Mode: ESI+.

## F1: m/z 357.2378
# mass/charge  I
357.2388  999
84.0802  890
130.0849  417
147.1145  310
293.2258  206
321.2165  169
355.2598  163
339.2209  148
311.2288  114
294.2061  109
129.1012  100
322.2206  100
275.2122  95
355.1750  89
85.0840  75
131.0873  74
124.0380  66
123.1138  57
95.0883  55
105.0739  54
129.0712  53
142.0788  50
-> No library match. No formula scored well. Losses from the precursor: 2 H2O to 321.2165. Small ions: 84.0802 C5H10N+. Retention 2.9 min.

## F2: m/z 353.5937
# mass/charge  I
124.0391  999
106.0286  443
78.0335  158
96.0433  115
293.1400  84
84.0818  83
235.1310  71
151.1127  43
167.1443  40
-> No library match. No formula scored well. Small ions: 124.0391 C6H6NO2+, 78.0335 C5H4N+. Retention 2.9 min.

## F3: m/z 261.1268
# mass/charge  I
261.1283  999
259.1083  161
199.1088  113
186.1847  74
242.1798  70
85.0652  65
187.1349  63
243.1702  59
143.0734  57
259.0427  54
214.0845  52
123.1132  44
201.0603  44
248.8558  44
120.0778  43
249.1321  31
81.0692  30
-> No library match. No formula scored well. Small ions: 85.0652 C5H9O+, 81.0692 C6H9+. Retention 3.0 min.

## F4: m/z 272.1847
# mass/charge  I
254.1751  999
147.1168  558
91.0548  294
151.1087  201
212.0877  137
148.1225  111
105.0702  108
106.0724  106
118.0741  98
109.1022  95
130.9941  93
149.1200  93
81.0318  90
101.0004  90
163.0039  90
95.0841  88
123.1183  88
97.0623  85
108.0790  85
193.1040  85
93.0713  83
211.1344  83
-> Likely formula C14H25NO4 ([M+H]+, ion C14H26NO4+). Confidence 0.71. Retention 3.0 min.
Peak assignments: 91.0548: C7H7+; 105.0702: C8H9+; 147.1168: C11H15+; 254.1751: C14H24NO3+ loss of H2O

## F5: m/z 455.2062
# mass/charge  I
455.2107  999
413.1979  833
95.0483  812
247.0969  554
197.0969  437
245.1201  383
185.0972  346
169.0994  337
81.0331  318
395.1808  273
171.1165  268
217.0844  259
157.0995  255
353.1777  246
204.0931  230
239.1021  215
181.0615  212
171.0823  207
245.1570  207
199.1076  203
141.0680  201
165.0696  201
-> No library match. No formula scored well. Small ions: 171.1165 C13H15+. Retention 3.0 min.

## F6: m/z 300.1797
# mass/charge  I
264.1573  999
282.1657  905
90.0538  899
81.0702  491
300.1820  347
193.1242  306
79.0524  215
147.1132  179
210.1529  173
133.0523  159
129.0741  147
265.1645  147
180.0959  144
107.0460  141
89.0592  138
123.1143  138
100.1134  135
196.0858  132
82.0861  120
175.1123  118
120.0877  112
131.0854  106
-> Ion formula probably C15H26NO5+. Retention 3.0 min.

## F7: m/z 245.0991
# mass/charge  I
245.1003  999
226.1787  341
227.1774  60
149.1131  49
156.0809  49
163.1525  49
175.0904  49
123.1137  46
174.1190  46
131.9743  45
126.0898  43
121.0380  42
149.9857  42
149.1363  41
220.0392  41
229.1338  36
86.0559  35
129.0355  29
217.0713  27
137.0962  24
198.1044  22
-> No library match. No formula scored well. Retention 3.0 min.

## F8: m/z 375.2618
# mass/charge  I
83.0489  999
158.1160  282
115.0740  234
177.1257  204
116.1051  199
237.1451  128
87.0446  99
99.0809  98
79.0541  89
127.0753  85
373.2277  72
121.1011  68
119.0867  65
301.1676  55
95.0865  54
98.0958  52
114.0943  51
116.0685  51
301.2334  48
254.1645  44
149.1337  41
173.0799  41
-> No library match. No formula scored well. Small ions: 127.0753 C7H11O2+, 121.1011 C9H13+, 99.0809 C6H11O+, 98.0958 C6H12N+, 87.0446 C4H7O2+, 83.0489 C5H7O+, 79.0541 C6H7+. Retention 3.1 min.

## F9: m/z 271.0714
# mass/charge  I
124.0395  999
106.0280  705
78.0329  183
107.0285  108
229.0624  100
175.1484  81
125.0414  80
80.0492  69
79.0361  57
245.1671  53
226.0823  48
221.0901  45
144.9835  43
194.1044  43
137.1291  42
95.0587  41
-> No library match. Tentative formulas, best first: C14H11N2O4+ (score 0.51, explains 44%). If right, neutral C14H10N2O4, [M+H]+. Assuming C14H11N2O4+: assigned ions: 124.0395 C6H6NO2+, 106.0280 C6H4NO+, 80.0492 C5H6N+, 78.0329 C5H4N+. Retention 3.1 min.

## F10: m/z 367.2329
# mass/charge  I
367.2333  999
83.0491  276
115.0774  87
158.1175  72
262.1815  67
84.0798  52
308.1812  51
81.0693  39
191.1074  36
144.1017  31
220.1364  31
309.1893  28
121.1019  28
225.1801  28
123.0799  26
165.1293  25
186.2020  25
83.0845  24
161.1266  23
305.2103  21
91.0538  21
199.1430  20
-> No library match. No formula scored well. Small ions: 158.1175 C8H16NO2+, 144.1017 C7H14NO2+, 91.0538 C7H7+, 84.0798 C5H10N+, 83.0845 C6H11+, 83.0491 C5H7O+, 81.0693 C6H9+. Retention 3.2 min.

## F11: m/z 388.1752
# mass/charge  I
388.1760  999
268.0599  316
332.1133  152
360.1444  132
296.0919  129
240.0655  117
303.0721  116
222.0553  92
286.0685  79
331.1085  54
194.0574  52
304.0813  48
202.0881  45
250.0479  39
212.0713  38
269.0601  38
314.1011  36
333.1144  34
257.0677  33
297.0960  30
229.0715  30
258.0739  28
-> Likely formula C21H25NO6 ([M+H]+, ion C21H26NO6+). Retention 3.7 min.

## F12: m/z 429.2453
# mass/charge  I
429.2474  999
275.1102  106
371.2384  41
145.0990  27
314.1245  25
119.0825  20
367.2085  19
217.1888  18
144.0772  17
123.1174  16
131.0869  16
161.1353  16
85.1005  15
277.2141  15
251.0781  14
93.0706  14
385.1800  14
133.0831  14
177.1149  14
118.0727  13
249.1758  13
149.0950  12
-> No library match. No formula scored well. Small ions: 85.1005 C6H13+. Retention 4.0 min.

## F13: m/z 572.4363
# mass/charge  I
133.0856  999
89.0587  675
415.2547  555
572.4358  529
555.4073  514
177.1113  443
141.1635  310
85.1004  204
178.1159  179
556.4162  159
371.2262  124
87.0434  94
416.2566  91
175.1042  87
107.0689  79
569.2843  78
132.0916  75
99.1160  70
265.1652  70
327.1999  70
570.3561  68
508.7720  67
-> [M+NH4]+ of C28H58O10; a weak lead is CCCCCCCCCCOCCOCCOCCOCCOCCOCCOCCOCCOCCO or something close to it. Confidence 0.50. Retention 4.0 min.
Candidates for C28H58O10 [M+NH4]+, with the chance of each: CCCCCCCCCCOCCOCCOCCOCCOCCOCCOCCOCCOCCO, p=0.38; none of these, p=0.62
Peak assignments: 85.1004: C6H13+; 87.0434: C4H7O2+; 89.0587: C4H9O2+; 99.1160: C7H15+; 133.0856: C6H13O3+; 141.1635: C10H21+; 177.1113: C8H17O4+; 327.1999: C14H31O8+; 371.2262: C16H35O9+; 415.2547: C18H39O10+; 555.4073: C28H59O10+ loss of NH3; 572.4358: C28H62NO10+ precursor

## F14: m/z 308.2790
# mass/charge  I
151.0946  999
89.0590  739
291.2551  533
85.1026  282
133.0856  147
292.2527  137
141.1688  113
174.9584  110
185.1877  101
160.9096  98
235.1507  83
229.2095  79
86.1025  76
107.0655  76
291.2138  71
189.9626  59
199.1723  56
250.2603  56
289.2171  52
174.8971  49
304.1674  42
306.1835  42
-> Ion formula probably C16H38NO4+. This ion alone may not settle the call. Retention 4.3 min.

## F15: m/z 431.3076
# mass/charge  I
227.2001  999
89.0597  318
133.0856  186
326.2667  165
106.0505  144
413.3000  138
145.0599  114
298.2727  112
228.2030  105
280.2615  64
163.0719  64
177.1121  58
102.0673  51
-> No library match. No formula scored well. Small ions: 145.0599 C5H9N2O3+, 133.0856 C6H13O3+, 89.0597 C4H9O2+. Retention 4.3 min.

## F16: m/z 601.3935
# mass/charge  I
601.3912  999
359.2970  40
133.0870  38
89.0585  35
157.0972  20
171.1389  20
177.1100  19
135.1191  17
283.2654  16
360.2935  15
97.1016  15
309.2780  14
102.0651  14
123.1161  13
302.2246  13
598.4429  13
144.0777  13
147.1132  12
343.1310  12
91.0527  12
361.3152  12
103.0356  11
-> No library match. No formula scored well. Small ions: 123.1161 C9H15+, 97.1016 C7H13+. Retention 5.4 min.

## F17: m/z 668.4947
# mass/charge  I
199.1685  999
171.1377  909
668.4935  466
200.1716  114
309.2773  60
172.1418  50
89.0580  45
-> Tentatively CCCCCCCCCC(=O)OCCOCCOCCOCCOCCOCCOCCOCCOC(=O)CCCCCCC (C34H66O11, [M+NH4]+). Confidence 0.51. Retention 5.9 min.
Candidates for C34H66O11 [M+NH4]+, with the chance of each: CCCCCCCCCC(=O)OCCOCCOCCOCCOCCOCCOCCOCCOC(=O)CCCCCCC, p=0.51; CCCCCCCCCC(=O)OCCOCCOCCOCCOCCOCCOCCOCCOC(=O)C(CC)CCCC, p=0.18; none of these, p=0.31
Peak assignments: 171.1377: C10H19O2+; 199.1685: C12H23O2+; 309.2773: C20H37O2+; 668.4935: C34H70NO11+ precursor

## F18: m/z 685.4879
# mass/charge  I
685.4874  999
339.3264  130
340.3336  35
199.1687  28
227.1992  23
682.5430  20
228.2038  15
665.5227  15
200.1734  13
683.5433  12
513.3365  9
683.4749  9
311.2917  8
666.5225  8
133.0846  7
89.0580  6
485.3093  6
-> [M+Na]+ of C36H70O10; a weak lead is CCCCCCCCCCCC(=O)OCCOCCOCCOCCOCCOCCOCCOC(=O)CCCCCCCCC or something close to it. Confidence 0.64. Retention 7.1 min.
Candidates for C36H70O10 [M+Na]+, with the chance of each: CCCCCCCCCCCC(=O)OCCOCCOCCOCCOCCOCCOCCOC(=O)CCCCCCCCC, p=0.64; none of these, p=0.36
Peak assignments: 199.1687: C12H23O2+; 227.1992: C14H27O2+; 339.3264: C22H43O2+; 485.3093: C24H46NaO8+; 513.3365: C26H50NaO8+; 685.4874: C36H70NaO10+ precursor

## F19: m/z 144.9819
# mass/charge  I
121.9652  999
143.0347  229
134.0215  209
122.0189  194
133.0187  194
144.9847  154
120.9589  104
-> Likely inorganic or metal-containing ion. This scan alone may not settle the call. Confidence 0.78. Retention 11.3 min.

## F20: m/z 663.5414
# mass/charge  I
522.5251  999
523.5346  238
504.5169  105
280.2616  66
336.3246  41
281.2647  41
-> Probably PE-Cer 34:0;O2, C36H75N2O6P, as [M+H]+. Confidence 0.90. Retention 12.0 min.
Peak assignments: 280.2616: C18H34NO+; 336.3246: C22H42NO+; 522.5251: C34H68NO2+

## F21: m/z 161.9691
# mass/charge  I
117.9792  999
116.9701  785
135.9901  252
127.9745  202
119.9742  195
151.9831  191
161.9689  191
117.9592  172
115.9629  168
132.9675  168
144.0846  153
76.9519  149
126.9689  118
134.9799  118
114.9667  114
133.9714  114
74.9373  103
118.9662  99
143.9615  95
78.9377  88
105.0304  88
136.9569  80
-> Likely inorganic or metal-containing ion. Confidence 0.80. Retention 12.8 min.

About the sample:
Organism or sample type: Homo sapiens
MS platform: maXis
Study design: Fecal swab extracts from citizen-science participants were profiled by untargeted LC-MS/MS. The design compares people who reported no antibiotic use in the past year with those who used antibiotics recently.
Material: feces (swab extract)
Extract: 90% ethanol
Method: RP C18 LC-MS/MS positive, maXis qTOF
Dataset: AMG 500 antibiotics 09222016
